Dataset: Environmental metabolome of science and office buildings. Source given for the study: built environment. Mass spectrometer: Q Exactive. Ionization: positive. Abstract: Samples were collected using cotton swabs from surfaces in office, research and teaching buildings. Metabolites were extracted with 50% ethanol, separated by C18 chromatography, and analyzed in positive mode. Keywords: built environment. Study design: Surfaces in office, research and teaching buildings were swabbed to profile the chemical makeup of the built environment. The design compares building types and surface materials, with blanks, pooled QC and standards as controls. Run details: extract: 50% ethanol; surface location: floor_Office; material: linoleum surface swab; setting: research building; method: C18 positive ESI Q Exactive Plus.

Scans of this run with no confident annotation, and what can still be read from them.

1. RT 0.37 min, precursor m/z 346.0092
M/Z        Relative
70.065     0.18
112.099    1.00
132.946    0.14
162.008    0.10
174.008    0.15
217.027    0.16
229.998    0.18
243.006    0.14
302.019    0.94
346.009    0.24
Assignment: Probably not a sample metabolite as such: iron adduct ion, FeC10H14N2O8+.

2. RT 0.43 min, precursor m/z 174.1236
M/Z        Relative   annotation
72.081     0.12       C4H10N+
86.096     0.24       C5H12N+
87.044     0.26       C4H7O2+
104.071    0.08       C4H10NO2+
113.964    0.14
115.086    0.07       C5H11N2O+
131.974    0.10
132.102    0.08       C6H14NO2+
156.065    0.08
174.124    1.00       C7H16N3O2+ (precursor)
Assignment: Ion formula probably C7H16N3O2+.

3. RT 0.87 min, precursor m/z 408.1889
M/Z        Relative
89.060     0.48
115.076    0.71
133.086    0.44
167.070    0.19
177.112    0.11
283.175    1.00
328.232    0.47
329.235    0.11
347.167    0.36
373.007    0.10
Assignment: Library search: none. No confident formula. Mass differences fit SO3 to 328.232. Low-mass fragments fit 133.086 C6H13O3+, 115.076 C6H11O2+, 89.060 C4H9O2+. Commonly read as 133.086 (polyethylene glycol unit), 89.060 (polyethylene glycol unit), though other structures fit.

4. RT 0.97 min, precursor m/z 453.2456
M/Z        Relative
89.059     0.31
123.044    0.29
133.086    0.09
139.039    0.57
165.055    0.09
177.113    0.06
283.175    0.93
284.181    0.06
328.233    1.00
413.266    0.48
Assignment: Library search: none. No confident formula. Low-mass fragments fit 139.039 C7H7O3+, 133.086 C6H13O3+, 123.044 C7H7O2+, 89.059 C4H9O2+. Commonly read as 89.059 (polyethylene glycol unit), though other structures fit.

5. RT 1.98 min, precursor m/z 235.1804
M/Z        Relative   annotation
86.096     1.00       C5H12N+
113.964    0.15
131.974    0.10
193.930    0.05
195.087    0.04
211.943    0.07
212.964    0.08
235.183    0.33       C14H23N2O+ (precursor)
Assignment: C14H23N2O+; most likely C14H22N2O as [M+H]+. No structure assigned. This scan alone may not settle the call.

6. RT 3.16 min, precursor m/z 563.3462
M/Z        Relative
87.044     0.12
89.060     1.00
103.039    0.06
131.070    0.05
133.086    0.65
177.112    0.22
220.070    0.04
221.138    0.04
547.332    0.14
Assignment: C24H52NO13+; most likely C24H48O13 as [M+NH4]+. No structure assigned. What was isolated is the M+1 isotope of that ion.

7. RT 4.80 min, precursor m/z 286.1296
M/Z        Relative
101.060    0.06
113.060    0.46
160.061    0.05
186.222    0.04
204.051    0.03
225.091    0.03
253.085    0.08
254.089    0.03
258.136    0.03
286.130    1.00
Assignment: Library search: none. Tentative formulas, best first: C14H16N5O2+, score 0.48. Low-mass fragments fit 160.061 C7H6N5+, 113.060 C6H9O2+, 101.060 C5H9O2+.

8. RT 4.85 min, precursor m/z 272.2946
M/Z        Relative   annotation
69.070     0.08       C5H9+
81.070     0.03       C6H9+
83.085     0.05       C6H11+
87.044     0.07
95.085     0.05       C7H11+
97.101     0.04       C7H13+
109.101    0.03       C8H13+
186.222    0.12       C12H28N+
217.196    0.03
272.295    1.00       C17H38NO+ (precursor)
Assignment: Ion formula probably C17H38NO+. The call may need more than this one scan.

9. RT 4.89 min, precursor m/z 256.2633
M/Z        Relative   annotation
71.049     0.22       C4H7O+
81.070     0.01
83.085     0.01
91.054     0.34
140.068    0.02
186.222    0.21       C12H28N+
187.225    0.02
236.098    0.02
256.263    1.00       C16H34NO+ (precursor)
Assignment: Composition C16H34NO+; not identified further.

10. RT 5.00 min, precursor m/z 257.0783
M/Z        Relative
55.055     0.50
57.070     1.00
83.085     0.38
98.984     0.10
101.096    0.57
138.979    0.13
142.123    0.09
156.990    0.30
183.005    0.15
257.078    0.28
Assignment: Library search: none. Tentative formulas, best first: C8H18O7P+, score 0.58; C13H14NaO4+, score 0.16. Top candidate: [M+H]+ of C8H17O7P. Under C8H18O7P+: assigned ions: 183.005 C4H8O6P+, 156.990 C2H6O6P+, 138.979 C2H4O5P+, 101.096 C6H13O+, 98.984 H4O4P+, 83.085 C6H11+, 57.070 C4H9+, 55.055 C4H7+.

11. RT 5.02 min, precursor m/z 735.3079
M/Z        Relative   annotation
87.044     0.12       C4H7O2+
89.060     0.11       C4H9O2+
133.086    0.07       C6H13O3+
146.982    0.07       C2H5NaO4P+
178.971    0.07       C2H5NaO6P+
184.073    0.08
279.060    0.20       C8H17NaO7P+
321.143    0.11       C12H27NaO6P+
379.149    1.00       C14H29NaO8P+
380.152    0.09
Assignment: C28H58NaO16P2+; most likely C14H29O8P as [2M+Na]+. No structure assigned. Another ion of the same compound would help confirm this.

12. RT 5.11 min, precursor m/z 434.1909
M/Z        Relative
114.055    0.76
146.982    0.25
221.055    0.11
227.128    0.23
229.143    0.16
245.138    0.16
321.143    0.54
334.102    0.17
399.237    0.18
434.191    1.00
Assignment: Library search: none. Tentative formulas, best first: C17H34NNaO8P+, score 0.12. Low-mass fragments fit 114.055 C5H8NO2+.

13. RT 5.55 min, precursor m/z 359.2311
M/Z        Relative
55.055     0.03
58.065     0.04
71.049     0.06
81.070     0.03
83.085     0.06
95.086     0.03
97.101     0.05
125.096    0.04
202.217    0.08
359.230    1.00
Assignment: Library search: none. No confident formula. Low-mass fragments fit 125.096 C8H13O+, 97.101 C7H13+, 95.086 C7H11+, 83.085 C6H11+, 81.070 C6H9+, 71.049 C4H7O+, 58.065 C3H8N+, 55.055 C4H7+.

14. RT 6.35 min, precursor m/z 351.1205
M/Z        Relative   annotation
71.086     0.10       C5H11+
99.080     0.05       C6H11O+
142.939    0.06
150.067    0.30       C9H10O2+•
159.117    0.06       C12H15+
160.125    0.12       C12H16+•
175.112    0.16       C12H15O+
176.119    0.05       C12H16O+•
311.126    0.12
351.120    1.00       C19H20NaO5+ (precursor)
Assignment: Tentatively 2-(2-benzoyloxyethoxy)ethyl 4-methylbenzoate, Cc1ccc(C(=O)OCCOCCOC(=O)c2ccccc2)cc1 (C19H20O5, [M+Na]+). Likely class: Benzene and substituted derivatives. Another ion of the same compound would help confirm this.

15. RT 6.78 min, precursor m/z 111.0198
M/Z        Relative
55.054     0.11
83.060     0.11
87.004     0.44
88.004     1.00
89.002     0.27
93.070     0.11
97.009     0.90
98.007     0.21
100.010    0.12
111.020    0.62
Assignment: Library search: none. No confident formula.
